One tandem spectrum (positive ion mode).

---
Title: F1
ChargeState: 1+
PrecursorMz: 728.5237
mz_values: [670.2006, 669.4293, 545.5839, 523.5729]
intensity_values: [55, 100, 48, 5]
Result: The ion is C38H76NNaO8P+. A better scan would help confirm this. RT = 18.4 min

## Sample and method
Organism: Homo sapiens
MS platform: LTQ Orbitrap Velos
Study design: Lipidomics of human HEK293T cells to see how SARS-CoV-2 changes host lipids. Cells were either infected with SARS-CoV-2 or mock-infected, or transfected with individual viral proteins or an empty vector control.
Run details: material: cells; treatment: viral protein M plasmid; strain: HEK293T; time: 48 h
Study: A global lipid map reveals host dependency factors conserved across SARS-CoV-2 variants
